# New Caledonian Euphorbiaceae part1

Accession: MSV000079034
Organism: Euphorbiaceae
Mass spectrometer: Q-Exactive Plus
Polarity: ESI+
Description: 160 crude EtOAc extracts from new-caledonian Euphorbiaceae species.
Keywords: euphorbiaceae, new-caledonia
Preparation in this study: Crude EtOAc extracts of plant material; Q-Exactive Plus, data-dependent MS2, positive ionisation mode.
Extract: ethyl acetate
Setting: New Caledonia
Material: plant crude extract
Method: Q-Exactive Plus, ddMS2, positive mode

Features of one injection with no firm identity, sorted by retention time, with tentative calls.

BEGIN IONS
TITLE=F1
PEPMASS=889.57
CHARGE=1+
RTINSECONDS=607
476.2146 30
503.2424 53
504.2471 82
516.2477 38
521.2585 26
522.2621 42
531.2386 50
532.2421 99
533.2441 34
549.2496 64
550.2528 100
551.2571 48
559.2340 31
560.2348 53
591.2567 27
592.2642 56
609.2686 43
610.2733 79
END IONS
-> No annotation.

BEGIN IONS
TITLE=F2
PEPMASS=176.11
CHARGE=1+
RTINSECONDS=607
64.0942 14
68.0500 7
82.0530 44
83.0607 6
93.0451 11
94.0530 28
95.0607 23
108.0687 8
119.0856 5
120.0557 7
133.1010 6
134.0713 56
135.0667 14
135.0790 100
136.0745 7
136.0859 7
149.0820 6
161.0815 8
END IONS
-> No annotation.

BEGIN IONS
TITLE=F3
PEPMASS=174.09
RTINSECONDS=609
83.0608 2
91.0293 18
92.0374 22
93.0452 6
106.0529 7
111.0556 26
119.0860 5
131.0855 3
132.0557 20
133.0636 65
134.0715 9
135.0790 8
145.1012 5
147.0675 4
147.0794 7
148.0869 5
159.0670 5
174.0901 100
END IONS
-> Fragments with one fitting formula: 159.0670 C8H7N4+, 134.0715 C7H8N3+, 132.0557 C7H6N3+, 119.0860 C9H11+.

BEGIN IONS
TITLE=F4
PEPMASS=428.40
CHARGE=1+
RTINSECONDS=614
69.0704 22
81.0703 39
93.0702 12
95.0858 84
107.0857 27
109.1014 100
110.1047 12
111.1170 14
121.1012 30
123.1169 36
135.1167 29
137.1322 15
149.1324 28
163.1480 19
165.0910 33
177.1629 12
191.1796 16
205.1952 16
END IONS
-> Fragments with one fitting formula: 163.1480 C12H19+, 149.1324 C11H17+, 137.1322 C10H17+, 135.1167 C10H15+, 123.1169 C9H15+, 111.1170 C8H15+, 109.1014 C8H13+, 107.0857 C8H11+, 95.0858 C7H11+, 93.0702 C7H9+, 81.0703 C6H9+, 69.0704 C5H9+.

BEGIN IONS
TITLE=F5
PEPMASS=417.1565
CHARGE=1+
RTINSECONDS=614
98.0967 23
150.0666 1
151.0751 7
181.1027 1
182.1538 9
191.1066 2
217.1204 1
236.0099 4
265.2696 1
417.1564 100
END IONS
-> Fragments with one fitting formula: 98.0967 C6H12N+.

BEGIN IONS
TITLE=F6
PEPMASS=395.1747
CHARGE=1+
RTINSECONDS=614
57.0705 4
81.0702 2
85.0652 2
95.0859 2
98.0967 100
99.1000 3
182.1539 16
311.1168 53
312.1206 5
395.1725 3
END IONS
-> Fragments with one fitting formula: 98.0967 C6H12N+.

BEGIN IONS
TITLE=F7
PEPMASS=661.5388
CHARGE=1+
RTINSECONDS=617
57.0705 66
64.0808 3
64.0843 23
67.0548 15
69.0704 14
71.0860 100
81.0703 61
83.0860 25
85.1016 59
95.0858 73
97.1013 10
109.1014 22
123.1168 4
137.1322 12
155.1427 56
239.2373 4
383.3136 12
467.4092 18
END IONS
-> Fragments with one fitting formula: 137.1322 C10H17+, 109.1014 C8H13+, 97.1013 C7H13+, 95.0858 C7H11+, 85.1016 C6H13+, 83.0860 C6H11+, 81.0703 C6H9+, 71.0860 C5H11+, 69.0704 C5H9+, 67.0548 C5H7+, 57.0705 C4H9+.

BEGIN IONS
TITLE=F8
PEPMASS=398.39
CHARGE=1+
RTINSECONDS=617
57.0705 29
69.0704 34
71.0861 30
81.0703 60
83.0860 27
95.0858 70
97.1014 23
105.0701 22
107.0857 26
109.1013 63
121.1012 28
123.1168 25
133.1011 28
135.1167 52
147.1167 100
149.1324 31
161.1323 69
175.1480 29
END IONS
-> Fragments with one fitting formula: 161.1323 C12H17+, 149.1324 C11H17+, 147.1167 C11H15+, 135.1167 C10H15+, 133.1011 C10H13+, 123.1168 C9H15+, 109.1013 C8H13+, 107.0857 C8H11+, 105.0701 C8H9+, 97.1014 C7H13+, 95.0858 C7H11+, 83.0860 C6H11+, 81.0703 C6H9+, 71.0861 C5H11+, 69.0704 C5H9+, 57.0705 C4H9+.

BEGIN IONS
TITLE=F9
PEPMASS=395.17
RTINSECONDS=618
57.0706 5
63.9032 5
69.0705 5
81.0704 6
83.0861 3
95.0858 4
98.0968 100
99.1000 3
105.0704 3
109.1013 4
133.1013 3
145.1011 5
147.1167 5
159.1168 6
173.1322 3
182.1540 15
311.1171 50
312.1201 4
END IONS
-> Fragments with one fitting formula: 159.1168 C12H15+, 145.1011 C11H13+, 98.0968 C6H12N+, 81.0704 C6H9+.

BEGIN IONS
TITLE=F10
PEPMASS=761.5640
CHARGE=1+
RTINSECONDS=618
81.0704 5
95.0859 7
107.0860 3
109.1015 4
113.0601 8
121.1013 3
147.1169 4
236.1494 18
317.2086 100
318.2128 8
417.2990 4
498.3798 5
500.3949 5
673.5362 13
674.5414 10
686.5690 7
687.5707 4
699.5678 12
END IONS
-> Fragments with one fitting formula: 113.0601 C6H9O2+, 95.0859 C7H11+, 81.0704 C6H9+.

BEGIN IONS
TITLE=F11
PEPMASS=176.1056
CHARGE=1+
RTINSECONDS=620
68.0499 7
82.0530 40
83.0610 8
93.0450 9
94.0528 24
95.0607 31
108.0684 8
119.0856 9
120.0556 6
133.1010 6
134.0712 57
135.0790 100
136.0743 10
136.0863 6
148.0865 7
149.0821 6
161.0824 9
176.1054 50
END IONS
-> Fragments with one fitting formula: 161.0824 C8H9N4+, 149.0821 C7H9N4+, 134.0712 C7H8N3+, 133.1010 C10H13+, 120.0556 C6H6N3+, 119.0856 C9H11+, 68.0499 C4H6N+.

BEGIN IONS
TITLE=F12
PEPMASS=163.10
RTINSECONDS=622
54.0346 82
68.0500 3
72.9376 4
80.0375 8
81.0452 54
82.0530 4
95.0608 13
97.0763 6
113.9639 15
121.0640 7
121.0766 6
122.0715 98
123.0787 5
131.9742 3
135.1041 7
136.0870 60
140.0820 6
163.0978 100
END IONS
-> Fragments with one fitting formula: 122.0715 C6H8N3+, 121.0766 C7H9N2+, 95.0608 C5H7N2+, 81.0452 C4H5N2+.

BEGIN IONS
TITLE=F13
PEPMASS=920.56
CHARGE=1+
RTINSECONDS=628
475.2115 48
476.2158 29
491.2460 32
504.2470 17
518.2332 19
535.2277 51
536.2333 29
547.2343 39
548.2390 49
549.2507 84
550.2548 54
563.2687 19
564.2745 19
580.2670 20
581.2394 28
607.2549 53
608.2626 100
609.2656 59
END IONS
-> C55H75N4O8+; most likely C55H74N4O8 as [M+H]+. No structure assigned. What was isolated is the M+1 isotope of that ion. Confidence 0.73.

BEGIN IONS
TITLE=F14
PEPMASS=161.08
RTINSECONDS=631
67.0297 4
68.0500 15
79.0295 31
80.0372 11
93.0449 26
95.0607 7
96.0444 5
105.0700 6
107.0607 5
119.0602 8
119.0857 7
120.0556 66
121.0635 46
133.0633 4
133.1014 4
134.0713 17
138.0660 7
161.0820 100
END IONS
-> Fragments with one fitting formula: 119.0602 C7H7N2+, 107.0607 C6H7N2+, 96.0444 C5H6NO+, 95.0607 C5H7N2+, 93.0449 C5H5N2+, 79.0295 C4H3N2+, 68.0500 C4H6N+, 67.0297 C3H3N2+.

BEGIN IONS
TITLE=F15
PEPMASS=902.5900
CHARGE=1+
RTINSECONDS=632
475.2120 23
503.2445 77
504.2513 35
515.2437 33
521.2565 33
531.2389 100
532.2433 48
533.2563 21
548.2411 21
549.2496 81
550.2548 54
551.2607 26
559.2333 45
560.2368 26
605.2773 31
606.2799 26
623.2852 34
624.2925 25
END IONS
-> Unknown.

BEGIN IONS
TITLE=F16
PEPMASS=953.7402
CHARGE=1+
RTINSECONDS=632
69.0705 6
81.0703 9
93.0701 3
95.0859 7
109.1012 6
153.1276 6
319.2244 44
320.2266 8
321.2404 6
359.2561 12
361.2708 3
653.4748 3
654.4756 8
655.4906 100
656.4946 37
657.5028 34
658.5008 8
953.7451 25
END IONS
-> Fragments with one fitting formula: 153.1276 C10H17O+, 109.1012 C8H13+, 95.0859 C7H11+, 81.0703 C6H9+, 69.0705 C5H9+.

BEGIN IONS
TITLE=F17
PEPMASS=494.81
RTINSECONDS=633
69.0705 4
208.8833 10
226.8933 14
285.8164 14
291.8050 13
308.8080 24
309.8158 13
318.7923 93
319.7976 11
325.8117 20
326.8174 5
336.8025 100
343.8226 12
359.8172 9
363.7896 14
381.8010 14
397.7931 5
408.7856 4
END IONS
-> Likely inorganic or metal-containing ion. Confidence 0.80.

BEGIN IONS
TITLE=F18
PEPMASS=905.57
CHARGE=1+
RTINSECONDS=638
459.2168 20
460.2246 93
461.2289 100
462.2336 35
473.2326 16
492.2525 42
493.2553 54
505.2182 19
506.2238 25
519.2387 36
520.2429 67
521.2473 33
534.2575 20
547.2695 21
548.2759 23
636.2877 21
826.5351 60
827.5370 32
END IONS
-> C55H75N4O7+; most likely C55H74N4O7 as [M+H]+. No structure assigned. Likely class: Tetrapyrroles and derivatives. What was isolated is the M+2 isotope of that ion. Confidence 0.80.

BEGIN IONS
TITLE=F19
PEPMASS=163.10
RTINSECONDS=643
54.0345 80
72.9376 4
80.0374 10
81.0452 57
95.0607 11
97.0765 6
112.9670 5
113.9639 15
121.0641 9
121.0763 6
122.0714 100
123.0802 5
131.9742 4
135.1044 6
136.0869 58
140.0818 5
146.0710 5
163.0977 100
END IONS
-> Fragments with one fitting formula: 123.0802 C8H11O+, 121.0763 C7H9N2+, 95.0607 C5H7N2+, 81.0452 C4H5N2+, 54.0345 C3H4N+.

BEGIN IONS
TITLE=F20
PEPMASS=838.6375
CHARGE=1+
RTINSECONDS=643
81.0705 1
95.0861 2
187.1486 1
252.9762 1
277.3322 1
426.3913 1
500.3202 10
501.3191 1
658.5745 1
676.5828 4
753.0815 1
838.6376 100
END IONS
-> Fragments with one fitting formula: 95.0861 C7H11+, 81.0705 C6H9+.

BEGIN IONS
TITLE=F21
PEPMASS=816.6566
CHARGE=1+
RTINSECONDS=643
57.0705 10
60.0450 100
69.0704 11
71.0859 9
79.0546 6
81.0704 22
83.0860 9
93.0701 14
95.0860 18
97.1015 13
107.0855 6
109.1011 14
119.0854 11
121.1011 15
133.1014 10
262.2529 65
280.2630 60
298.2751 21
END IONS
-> Fragments with one fitting formula: 133.1014 C10H13+, 119.0854 C9H11+, 109.1011 C8H13+, 107.0855 C8H11+, 97.1015 C7H13+, 95.0860 C7H11+, 93.0701 C7H9+, 83.0860 C6H11+, 81.0704 C6H9+, 79.0546 C6H7+, 71.0859 C5H11+, 69.0704 C5H9+, 60.0450 C2H6NO+, 57.0705 C4H9+.

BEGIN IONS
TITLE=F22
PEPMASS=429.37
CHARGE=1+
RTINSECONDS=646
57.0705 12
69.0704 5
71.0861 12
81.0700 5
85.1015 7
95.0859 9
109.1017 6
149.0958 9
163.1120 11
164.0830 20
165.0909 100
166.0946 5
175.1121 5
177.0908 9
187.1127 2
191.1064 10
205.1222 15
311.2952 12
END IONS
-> Fragments with one fitting formula: 163.1120 C11H15O+, 109.1017 C8H13+, 95.0859 C7H11+, 85.1015 C6H13+, 71.0861 C5H11+, 69.0704 C5H9+, 57.0705 C4H9+.

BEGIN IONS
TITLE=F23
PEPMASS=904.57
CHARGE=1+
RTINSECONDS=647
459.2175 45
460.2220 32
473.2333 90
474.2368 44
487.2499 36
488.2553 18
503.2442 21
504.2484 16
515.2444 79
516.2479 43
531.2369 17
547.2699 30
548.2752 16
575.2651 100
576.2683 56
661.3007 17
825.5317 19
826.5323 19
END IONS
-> C55H75N4O7+; most likely C55H74N4O7 as [M+H]+. No structure assigned. Likely class: Tetrapyrroles and derivatives. What was isolated is the M+1 isotope of that ion. Confidence 0.87.

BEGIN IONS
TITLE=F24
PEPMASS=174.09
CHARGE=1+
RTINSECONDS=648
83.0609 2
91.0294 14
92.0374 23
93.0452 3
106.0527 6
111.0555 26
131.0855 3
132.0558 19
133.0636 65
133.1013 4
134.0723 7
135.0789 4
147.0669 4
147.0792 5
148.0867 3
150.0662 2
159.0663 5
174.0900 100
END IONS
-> Fragments with one fitting formula: 147.0669 C7H7N4+, 132.0558 C7H6N3+, 131.0855 C10H11+.

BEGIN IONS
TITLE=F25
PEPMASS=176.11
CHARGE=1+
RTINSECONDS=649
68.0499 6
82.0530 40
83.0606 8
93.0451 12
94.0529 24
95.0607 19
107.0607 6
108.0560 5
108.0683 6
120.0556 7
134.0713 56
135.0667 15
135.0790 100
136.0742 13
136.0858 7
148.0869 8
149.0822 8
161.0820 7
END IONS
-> No confident match or formula.
